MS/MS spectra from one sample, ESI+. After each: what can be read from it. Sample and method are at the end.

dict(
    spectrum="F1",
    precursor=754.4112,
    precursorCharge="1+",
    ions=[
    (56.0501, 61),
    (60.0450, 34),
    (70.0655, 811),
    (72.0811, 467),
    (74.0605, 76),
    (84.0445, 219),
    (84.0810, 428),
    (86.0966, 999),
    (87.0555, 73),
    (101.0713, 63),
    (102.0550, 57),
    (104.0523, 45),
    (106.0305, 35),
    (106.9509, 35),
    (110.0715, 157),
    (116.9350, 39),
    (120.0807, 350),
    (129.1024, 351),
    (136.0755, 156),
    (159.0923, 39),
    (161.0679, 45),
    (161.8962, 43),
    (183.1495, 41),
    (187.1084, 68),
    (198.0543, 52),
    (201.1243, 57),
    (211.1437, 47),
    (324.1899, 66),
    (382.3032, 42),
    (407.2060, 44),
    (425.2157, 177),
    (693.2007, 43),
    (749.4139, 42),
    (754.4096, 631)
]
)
Ion C36H57N7NaO9+, likely [M+Na]+ of C36H57N7O9; structure open. Another ion of the same compound would help confirm this. Estimated probability 0.86. RT = 212 s.
Peak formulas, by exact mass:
56.0501 C3H6N+
70.0655 C4H8N+
72.0811 C4H10N+
74.0605 C3H8NO+
84.0445 C4H6NO+
84.0810 C5H10N+
86.0966 C5H12N+
87.0555 C3H7N2O+
101.0713 C4H9N2O+
102.0550 C4H8NO2+
110.0715 C5H8N3+
120.0807 C8H10N+
129.1024 C6H13N2O+
136.0755 C8H10NO+
183.1495 C10H19N2O+
187.1084 C8H15N2O3+
198.0543 C12H8NO2+
211.1437 C11H19N2O2+
754.4096 precursor

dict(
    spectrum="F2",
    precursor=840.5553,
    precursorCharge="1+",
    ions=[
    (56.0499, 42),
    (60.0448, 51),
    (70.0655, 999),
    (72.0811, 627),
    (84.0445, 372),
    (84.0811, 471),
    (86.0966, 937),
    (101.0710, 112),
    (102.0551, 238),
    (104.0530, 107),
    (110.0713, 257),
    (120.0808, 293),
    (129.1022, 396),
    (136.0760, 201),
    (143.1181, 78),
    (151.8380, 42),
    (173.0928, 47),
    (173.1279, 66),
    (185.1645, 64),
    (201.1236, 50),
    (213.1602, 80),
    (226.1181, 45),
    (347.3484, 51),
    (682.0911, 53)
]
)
Ion C40H74N9O10+, likely [M+H]+ of C40H73N9O10; structure open. A better scan would help confirm this. Estimated probability 0.75. RT = 216 s.
Peak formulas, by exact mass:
56.0499 C3H6N+
60.0448 C2H6NO+
70.0655 C4H8N+
72.0811 C4H10N+
84.0445 C4H6NO+
84.0811 C5H10N+
86.0966 C5H12N+
101.0710 C4H9N2O+
102.0551 C4H8NO2+
110.0713 C5H8N3+
120.0808 C8H10N+
129.1022 C6H13N2O+
136.0760 C8H10NO+
143.1181 C7H15N2O+
173.0928 C7H13N2O3+
173.1279 C8H17N2O2+
185.1645 C10H21N2O+
201.1236 C9H17N2O3+
213.1602 C11H21N2O2+
226.1181 C10H16N3O3+

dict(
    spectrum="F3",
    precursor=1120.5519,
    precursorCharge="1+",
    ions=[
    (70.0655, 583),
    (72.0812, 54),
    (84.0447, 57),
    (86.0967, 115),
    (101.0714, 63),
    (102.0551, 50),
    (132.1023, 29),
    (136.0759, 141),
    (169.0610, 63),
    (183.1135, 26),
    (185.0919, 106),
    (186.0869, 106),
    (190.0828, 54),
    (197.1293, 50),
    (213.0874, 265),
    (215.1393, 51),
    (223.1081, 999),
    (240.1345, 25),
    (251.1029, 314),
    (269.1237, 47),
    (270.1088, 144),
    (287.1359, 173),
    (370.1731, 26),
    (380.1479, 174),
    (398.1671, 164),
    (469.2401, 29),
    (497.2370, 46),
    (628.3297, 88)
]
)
Small ions: 169.0610 C7H9N2O3+, 136.0759 C8H10NO+, 102.0551 C4H8NO2+, 101.0714 C4H9N2O+, 86.0967 C5H12N+, 84.0447 C4H6NO+, 72.0812 C4H10N+, 70.0655 C4H8N+. Possible markers: 70.0655 (proline immonium). RT = 204 s

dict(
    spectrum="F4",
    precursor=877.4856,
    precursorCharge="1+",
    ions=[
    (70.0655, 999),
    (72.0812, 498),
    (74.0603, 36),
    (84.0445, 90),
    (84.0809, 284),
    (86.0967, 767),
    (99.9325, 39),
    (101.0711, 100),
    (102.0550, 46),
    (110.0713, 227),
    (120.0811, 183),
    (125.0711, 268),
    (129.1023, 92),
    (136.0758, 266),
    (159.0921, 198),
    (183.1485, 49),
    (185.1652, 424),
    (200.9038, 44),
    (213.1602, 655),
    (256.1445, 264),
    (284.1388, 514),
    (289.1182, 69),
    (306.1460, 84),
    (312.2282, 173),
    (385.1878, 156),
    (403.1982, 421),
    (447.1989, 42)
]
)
Likely Spinorphin, CC(C)CC(N)C(=O)NC(C(=O)NC(C(=O)NC(Cc1ccc(O)cc1)C(=O)N1CCCC1C(=O)NC(Cc1c[nH]c2ccccc12)C(=O)NC(C(=O)O)C(C)O)C(C)C)C(C)C or a close isomer (C45H64N8O10, [M+H]+). Likely class: Polypeptides. Estimated probability 0.71. RT = 217 s.
Chance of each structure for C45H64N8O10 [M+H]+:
Spinorphin, CC(C)CC(N)C(=O)NC(C(=O)NC(C(=O)NC(Cc1ccc(O)cc1)C(=O)N1CCCC1C(=O)NC(Cc1c[nH]c2ccccc12)C(=O)NC(C(=O)O)C(C)O)C(C)C)C(C)C (71%)
other (29%)
Peak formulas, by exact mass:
70.0655 C4H8N+
72.0812 C4H10N+
84.0445 C4H6NO+
84.0809 C5H10N+
86.0967 C5H12N+
101.0711 C4H9N2O+
102.0550 C4H8NO2+
110.0713 C5H8N3+
120.0811 C8H10N+
125.0711 C6H9N2O+
129.1023 C6H13N2O+
136.0758 C8H10NO+
159.0921 C10H11N2+
183.1485 C10H19N2O+
185.1652 C10H21N2O+
213.1602 C11H21N2O2+
256.1445 C15H18N3O+
284.1388 C16H18N3O2+
289.1182 C15H17N2O4+
312.2282 C16H30N3O3+

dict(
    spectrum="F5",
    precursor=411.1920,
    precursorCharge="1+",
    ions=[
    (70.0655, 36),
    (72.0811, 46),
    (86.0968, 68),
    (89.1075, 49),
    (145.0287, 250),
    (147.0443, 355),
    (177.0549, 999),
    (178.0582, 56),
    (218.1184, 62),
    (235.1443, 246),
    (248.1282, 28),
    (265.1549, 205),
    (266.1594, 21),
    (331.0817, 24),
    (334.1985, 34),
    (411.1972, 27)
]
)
Likely COc1cc(C=CC(=O)NCCCCNC(=O)C=Cc2ccc(O)cc2)ccc1O (C23H26N2O5, [M+H]+). Estimated probability 0.72. RT = 214 s.
Chance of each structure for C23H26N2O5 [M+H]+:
COc1cc(C=CC(=O)NCCCCNC(=O)C=Cc2ccc(O)cc2)ccc1O (72%)
Coumaroyl feruloylputrescine, COc1cc(C=CC(=O)N(CCCCN)C(=O)C=Cc2ccc(O)cc2)ccc1O (4%)
other (24%)
Peak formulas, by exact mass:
72.0811 C4H10N+
86.0968 C5H12N+
89.1075 C4H13N2+
145.0287 C9H5O2+
147.0443 C9H7O2+ coumaroyl acylium
177.0549 C10H9O3+ feruloyl acylium
218.1184 C13H16NO2+ (*CCCCNC(=O)C=Cc1ccc(O)cc1)
235.1443 C13H19N2O2+ (*NCCCCNC(=O)C=Cc1ccc(O)cc1)
265.1549 C14H21N2O3+ (loss of C9H6O2)

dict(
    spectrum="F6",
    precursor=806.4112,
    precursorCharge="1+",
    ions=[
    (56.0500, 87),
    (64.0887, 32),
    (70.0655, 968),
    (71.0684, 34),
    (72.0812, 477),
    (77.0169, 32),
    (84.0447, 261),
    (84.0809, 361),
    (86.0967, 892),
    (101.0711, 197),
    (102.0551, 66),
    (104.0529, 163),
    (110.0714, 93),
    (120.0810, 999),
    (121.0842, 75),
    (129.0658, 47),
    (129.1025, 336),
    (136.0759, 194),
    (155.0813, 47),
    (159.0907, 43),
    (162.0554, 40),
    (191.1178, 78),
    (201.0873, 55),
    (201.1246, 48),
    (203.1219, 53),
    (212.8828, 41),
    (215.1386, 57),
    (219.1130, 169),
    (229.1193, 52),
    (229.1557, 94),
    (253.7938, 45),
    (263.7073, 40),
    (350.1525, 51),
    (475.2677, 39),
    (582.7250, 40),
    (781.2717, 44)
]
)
Small ions: 136.0759 C8H10NO+, 129.1025 C6H13N2O+, 120.0810 C8H10N+, 110.0714 C5H8N3+, 102.0551 C4H8NO2+, 101.0711 C4H9N2O+, 86.0967 C5H12N+, 84.0809 C5H10N+, 84.0447 C4H6NO+, 72.0812 C4H10N+, 70.0655 C4H8N+, 56.0500 C3H6N+. Possible markers: 136.0759 (tyrosine immonium), 120.0810 (phenylalanine immonium), 86.0967 (leucine or isoleucine immonium). RT = 212 s

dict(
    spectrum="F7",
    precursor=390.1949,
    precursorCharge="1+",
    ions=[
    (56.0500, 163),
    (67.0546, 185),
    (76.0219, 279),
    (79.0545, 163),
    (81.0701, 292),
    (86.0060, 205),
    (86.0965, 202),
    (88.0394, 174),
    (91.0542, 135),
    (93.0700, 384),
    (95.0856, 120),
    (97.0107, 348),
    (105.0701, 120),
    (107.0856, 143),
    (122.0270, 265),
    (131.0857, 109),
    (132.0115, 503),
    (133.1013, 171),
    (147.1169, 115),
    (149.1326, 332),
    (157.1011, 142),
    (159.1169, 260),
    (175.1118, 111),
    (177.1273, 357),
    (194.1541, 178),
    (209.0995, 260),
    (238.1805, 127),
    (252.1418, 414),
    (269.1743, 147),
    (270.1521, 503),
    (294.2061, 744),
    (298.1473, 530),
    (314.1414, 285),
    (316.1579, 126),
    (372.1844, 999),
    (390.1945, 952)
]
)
Best ion formula, uncertain: C18H32NO6S+. Estimated probability 0.66. RT = 209 s.
Peak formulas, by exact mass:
56.0500 C3H6N+
67.0546 C5H7+
76.0219 C2H6NS+
79.0545 C6H7+
81.0701 C6H9+
86.0060 C3H4NS+
86.0965 C5H12N+
88.0394 C3H6NO2+
91.0542 C7H7+
93.0700 C7H9+
95.0856 C7H11+
97.0107 C5H5S+
105.0701 C8H9+
107.0856 C8H11+
122.0270 C3H8NO2S+
131.0857 C10H11+
132.0115 C4H6NO2S+
133.1013 C10H13+
147.1169 C11H15+
149.1326 C11H17+
157.1011 C12H13+
159.1169 C12H15+
175.1118 C12H15O+
177.1273 C12H17O+
194.1541 C12H20NO+ (loss of C6H12O5S)
209.0995 C12H17OS+ (loss of C6H15NO5)
238.1805 C14H24NO2+ (loss of C4H8O4S)
252.1418 C14H22NOS+ (loss of C4H10O5)
269.1743 C15H25O4+ (loss of C3H7NO2S)
270.1521 C14H24NO2S+ (loss of C4H8O4)
294.2061 C17H28NO3+ (loss of CH4O3S)
298.1473 C15H24NO3S+ (loss of C3H8O3)
314.1414 C15H24NO4S+ (loss of C3H8O2)
316.1579 C15H26NO4S+ (loss of C3H6O2)
372.1844 C18H30NO5S+ (loss of H2O)
390.1945 precursor

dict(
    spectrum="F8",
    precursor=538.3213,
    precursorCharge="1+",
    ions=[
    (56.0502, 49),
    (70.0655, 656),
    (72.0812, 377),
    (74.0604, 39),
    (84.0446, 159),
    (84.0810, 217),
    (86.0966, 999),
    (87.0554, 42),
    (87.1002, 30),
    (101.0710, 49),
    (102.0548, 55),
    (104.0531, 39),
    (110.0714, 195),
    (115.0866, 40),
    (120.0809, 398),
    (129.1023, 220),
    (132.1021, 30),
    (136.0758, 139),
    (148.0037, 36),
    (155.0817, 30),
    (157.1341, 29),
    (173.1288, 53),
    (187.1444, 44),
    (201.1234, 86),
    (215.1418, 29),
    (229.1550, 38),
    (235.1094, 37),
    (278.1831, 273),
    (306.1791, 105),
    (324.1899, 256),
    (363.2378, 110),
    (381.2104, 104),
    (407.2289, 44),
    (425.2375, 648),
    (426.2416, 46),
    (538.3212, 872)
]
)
Ion C24H45N5NaO7+, likely [M+Na]+ of C24H45N5O7; structure open. Estimated probability 0.74. RT = 208 s.
Peak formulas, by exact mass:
56.0502 C3H6N+
70.0655 C4H8N+
72.0812 C4H10N+
84.0446 C4H6NO+
84.0810 C5H10N+
86.0966 C5H12N+
87.0554 C3H7N2O+
101.0710 C4H9N2O+
102.0548 C4H8NO2+
110.0714 C5H8N3+
115.0866 C5H11N2O+
120.0809 C8H10N+
129.1023 C6H13N2O+
136.0758 C8H10NO+
173.1288 C8H17N2O2+
187.1444 C9H19N2O2+
201.1234 C9H17N2O3+
278.1831 C10H24N5O4+
306.1791 C14H25N3NaO3+
324.1899 C14H27N3NaO4+
381.2104 C16H30N4NaO5+ (loss of C8H15NO2)
425.2375 C18H34N4NaO6+ (loss of C6H11NO)
538.3212 precursor

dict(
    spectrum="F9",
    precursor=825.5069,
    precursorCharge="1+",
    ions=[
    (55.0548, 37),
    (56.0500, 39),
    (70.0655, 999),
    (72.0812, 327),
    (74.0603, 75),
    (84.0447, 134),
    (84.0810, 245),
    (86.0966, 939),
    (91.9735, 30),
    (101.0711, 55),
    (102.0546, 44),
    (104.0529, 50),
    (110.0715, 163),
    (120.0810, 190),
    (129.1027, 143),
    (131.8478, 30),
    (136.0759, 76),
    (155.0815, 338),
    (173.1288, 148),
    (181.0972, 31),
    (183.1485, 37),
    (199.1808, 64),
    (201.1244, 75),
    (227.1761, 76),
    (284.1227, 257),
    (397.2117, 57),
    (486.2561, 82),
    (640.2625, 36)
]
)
Best ion formula, uncertain: C39H69N8O11+. A better scan would help confirm this. Estimated probability 0.75. RT = 216 s.
Peak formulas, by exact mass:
70.0655 C4H8N+
72.0812 C4H10N+
74.0603 C3H8NO+
84.0447 C4H6NO+
84.0810 C5H10N+
86.0966 C5H12N+
101.0711 C4H9N2O+
102.0546 C4H8NO2+
110.0715 C5H8N3+
120.0810 C8H10N+
129.1027 C6H13N2O+
136.0759 C8H10NO+
155.0815 C7H11N2O2+
173.1288 C8H17N2O2+
199.1808 C11H23N2O+
201.1244 C9H17N2O3+
227.1761 C12H23N2O2+
397.2117 C23H29N2O4+
486.2561 C21H36N5O8+

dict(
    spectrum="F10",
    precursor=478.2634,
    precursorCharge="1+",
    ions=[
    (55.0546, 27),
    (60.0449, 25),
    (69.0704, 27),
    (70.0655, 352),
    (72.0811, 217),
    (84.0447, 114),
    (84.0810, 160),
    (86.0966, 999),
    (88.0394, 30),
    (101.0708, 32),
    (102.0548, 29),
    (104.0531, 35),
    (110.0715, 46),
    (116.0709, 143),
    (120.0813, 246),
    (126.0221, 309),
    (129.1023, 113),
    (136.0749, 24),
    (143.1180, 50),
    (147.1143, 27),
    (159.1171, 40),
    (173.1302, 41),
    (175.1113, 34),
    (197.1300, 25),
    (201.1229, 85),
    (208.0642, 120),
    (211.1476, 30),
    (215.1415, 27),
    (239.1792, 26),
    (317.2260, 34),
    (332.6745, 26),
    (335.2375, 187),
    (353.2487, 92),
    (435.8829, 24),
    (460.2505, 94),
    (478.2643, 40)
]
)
Ion formula C26H40NO5S+; adduct and structure open. A better scan would help confirm this. Estimated probability 0.94. RT = 214 s.
Peak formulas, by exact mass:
70.0655 C4H8N+
72.0811 C4H10N+
84.0447 C4H6NO+
84.0810 C5H10N+
86.0966 C5H12N+
116.0709 C5H10NO2+
120.0813 C8H10N+
126.0221 C2H8NO3S+
208.0642 C7H14NO4S+
335.2375 C24H31O+ (loss of C2H9NO4S)
353.2487 C24H33O2+ (loss of C2H7NO3S)
460.2505 C26H38NO4S+ (loss of H2O)
478.2643 precursor

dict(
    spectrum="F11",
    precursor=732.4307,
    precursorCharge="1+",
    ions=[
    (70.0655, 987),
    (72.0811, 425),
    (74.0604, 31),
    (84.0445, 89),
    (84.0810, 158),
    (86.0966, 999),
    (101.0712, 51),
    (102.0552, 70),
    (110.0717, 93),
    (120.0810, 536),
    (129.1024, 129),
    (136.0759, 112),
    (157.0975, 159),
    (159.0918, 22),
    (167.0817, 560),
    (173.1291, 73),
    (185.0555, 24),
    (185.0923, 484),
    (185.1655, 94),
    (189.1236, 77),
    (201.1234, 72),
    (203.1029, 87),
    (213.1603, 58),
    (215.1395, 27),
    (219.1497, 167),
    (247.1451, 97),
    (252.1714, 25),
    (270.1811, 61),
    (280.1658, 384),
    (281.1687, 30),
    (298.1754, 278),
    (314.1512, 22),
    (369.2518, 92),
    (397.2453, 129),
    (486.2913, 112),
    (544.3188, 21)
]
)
Ion C36H58N7O9+, likely [M+H]+ of C36H57N7O9; structure open. A better scan would help confirm this. Estimated probability 0.87. RT = 212 s.
Peak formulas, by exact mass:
70.0655 C4H8N+
72.0811 C4H10N+
84.0445 C4H6NO+
84.0810 C5H10N+
86.0966 C5H12N+
101.0712 C4H9N2O+
102.0552 C4H8NO2+
110.0717 C5H8N3+
120.0810 C8H10N+
129.1024 C6H13N2O+
136.0759 C8H10NO+
157.0975 C7H13N2O2+
167.0817 C8H11N2O2+
173.1291 C8H17N2O2+
185.0923 C8H13N2O3+
185.1655 C10H21N2O+
189.1236 C8H17N2O3+
201.1234 C9H17N2O3+
203.1029 C8H15N2O4+
213.1603 C11H21N2O2+
219.1497 C13H19N2O+
247.1451 C14H19N2O2+
270.1811 C13H24N3O3+
280.1658 C14H22N3O3+
486.2913 C22H40N5O7+

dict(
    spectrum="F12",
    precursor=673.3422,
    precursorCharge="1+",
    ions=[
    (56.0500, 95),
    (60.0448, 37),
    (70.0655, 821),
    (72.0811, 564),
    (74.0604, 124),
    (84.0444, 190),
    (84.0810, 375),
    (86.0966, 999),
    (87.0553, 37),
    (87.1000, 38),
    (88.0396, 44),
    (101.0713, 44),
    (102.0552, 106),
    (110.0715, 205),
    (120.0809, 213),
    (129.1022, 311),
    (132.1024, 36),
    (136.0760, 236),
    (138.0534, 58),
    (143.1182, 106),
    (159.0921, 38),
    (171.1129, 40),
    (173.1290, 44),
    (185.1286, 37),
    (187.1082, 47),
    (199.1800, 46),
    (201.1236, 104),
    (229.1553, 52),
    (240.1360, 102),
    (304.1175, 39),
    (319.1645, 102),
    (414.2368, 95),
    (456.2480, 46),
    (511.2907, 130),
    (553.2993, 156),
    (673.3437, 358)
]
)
Best ion formula, uncertain: C32H50N4NaO10+. Estimated probability 0.71. RT = 204 s.
Peak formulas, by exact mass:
56.0500 C3H6N+
70.0655 C4H8N+
72.0811 C4H10N+
74.0604 C3H8NO+
84.0444 C4H6NO+
84.0810 C5H10N+
86.0966 C5H12N+
88.0396 C3H6NO2+
101.0713 C4H9N2O+
102.0552 C4H8NO2+
110.0715 C5H8N3+
120.0809 C8H10N+
129.1022 C6H13N2O+
136.0760 C8H10NO+
138.0534 C5H9NNaO2+
143.1182 C7H15N2O+
173.1290 C8H17N2O2+
187.1082 C8H15N2O3+
199.1800 C11H23N2O+
201.1236 C9H17N2O3+
229.1553 C11H21N2O3+
240.1360 C14H19NNaO+
319.1645 C17H23N2O4+
414.2368 C21H33N3NaO4+
456.2480 C23H35N3NaO5+
673.3437 precursor

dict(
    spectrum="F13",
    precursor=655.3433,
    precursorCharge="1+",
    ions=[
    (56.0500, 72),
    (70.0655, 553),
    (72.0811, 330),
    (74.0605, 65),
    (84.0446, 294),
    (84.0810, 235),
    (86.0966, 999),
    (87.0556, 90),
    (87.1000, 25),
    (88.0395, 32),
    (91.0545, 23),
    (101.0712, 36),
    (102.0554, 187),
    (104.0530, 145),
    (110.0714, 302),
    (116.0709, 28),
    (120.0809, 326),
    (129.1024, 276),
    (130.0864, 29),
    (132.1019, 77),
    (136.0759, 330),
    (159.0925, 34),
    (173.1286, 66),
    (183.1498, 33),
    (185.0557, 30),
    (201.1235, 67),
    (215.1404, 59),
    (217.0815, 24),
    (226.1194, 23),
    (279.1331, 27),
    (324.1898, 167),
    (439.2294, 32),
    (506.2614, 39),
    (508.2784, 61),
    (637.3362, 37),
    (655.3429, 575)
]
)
Ion C31H48N6NaO8+, likely [M+Na]+ of C31H48N6O8; structure open. Another ion of the same compound would help confirm this. Estimated probability 0.86. RT = 204 s.
Peak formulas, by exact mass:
56.0500 C3H6N+
70.0655 C4H8N+
72.0811 C4H10N+
74.0605 C3H8NO+
84.0446 C4H6NO+
84.0810 C5H10N+
86.0966 C5H12N+
87.0556 C3H7N2O+
102.0554 C4H8NO2+
110.0714 C5H8N3+
120.0809 C8H10N+
129.1024 C6H13N2O+
132.1019 C6H14NO2+
136.0759 C8H10NO+
173.1286 C8H17N2O2+
201.1235 C9H17N2O3+
215.1404 C13H20NaO+
324.1898 C14H27N3NaO4+
655.3429 precursor

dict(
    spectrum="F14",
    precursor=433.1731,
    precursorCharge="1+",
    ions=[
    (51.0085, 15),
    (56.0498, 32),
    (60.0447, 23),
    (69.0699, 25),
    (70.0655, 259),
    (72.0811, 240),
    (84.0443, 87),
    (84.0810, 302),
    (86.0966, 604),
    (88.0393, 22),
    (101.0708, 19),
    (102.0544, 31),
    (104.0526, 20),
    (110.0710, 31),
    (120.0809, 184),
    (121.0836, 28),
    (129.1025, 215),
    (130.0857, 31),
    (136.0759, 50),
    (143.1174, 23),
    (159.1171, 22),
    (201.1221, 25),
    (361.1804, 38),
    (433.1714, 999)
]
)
Best ion formula, uncertain: C23H26N2NaO5+. Estimated probability 0.70. RT = 207 s.
Peak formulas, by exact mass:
56.0498 C3H6N+
69.0699 C5H9+
70.0655 C4H8N+
72.0811 C4H10N+
84.0443 C4H6NO+
84.0810 C5H10N+
86.0966 C5H12N+
102.0544 C4H8NO2+
120.0809 C8H10N+
129.1025 C6H13N2O+
130.0857 C6H12NO2+
136.0759 C8H10NO+
201.1221 C7H18N2NaO3+
433.1714 precursor

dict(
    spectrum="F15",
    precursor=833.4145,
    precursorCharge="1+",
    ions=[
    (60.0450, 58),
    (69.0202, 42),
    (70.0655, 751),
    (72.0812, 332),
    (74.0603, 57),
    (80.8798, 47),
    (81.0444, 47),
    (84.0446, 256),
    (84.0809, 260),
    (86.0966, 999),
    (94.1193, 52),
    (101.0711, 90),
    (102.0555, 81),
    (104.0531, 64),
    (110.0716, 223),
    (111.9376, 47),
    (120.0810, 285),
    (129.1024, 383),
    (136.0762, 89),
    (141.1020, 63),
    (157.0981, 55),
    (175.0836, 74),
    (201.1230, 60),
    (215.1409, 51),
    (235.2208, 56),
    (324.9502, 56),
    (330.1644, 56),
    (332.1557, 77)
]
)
Small ions: 141.1020 C7H13N2O+, 136.0762 C8H10NO+, 129.1024 C6H13N2O+, 120.0810 C8H10N+, 110.0716 C5H8N3+, 102.0555 C4H8NO2+, 101.0711 C4H9N2O+, 86.0966 C5H12N+, 84.0809 C5H10N+, 84.0446 C4H6NO+, 74.0603 C3H8NO+, 72.0812 C4H10N+, 70.0655 C4H8N+, 60.0450 C2H6NO+. Possible markers: 120.0810 (phenylalanine immonium), 110.0716 (histidine immonium), 86.0966 (leucine or isoleucine immonium). RT = 208 s

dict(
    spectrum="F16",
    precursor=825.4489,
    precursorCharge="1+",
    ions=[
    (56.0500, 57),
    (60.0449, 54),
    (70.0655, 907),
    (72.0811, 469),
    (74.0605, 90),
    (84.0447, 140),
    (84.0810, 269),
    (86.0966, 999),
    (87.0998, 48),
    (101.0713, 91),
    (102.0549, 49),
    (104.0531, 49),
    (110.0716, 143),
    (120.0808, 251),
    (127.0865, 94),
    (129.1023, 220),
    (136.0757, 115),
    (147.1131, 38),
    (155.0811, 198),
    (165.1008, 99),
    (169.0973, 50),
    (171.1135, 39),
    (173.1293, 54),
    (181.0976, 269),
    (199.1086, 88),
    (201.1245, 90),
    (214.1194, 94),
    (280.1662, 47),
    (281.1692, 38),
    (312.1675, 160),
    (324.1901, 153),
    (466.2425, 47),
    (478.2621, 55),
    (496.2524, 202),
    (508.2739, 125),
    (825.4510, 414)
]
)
Best ion formula, uncertain: C41H61N8O10+. A better scan would help confirm this. Estimated probability 0.74. RT = 219 s.
Peak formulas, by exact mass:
56.0500 C3H6N+
60.0449 C2H6NO+
70.0655 C4H8N+
72.0811 C4H10N+
74.0605 C3H8NO+
84.0447 C4H6NO+
84.0810 C5H10N+
86.0966 C5H12N+
101.0713 C4H9N2O+
102.0549 C4H8NO2+
110.0716 C5H8N3+
120.0808 C8H10N+
127.0865 C6H11N2O+
129.1023 C6H13N2O+
136.0757 C8H10NO+
155.0811 C7H11N2O2+
169.0973 C8H13N2O2+
173.1293 C8H17N2O2+
181.0976 C9H13N2O2+
199.1086 C9H15N2O3+
201.1245 C9H17N2O3+
214.1194 C9H16N3O3+
280.1662 C14H22N3O3+
312.1675 C13H22N5O4+
478.2621 C18H36N7O8+
496.2524 C21H34N7O7+
508.2739 C19H38N7O9+
825.4510 precursor

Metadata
Organism: Mus musculus
Acquired on: Q Exactive
Preparation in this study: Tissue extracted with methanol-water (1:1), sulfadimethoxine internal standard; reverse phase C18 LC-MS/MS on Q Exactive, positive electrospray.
Extract: methanol-water (1:1)
Method: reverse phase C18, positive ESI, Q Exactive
Title: ABX 3D Mouse Plates 1-16
Keywords: 3DMouse
MassIVE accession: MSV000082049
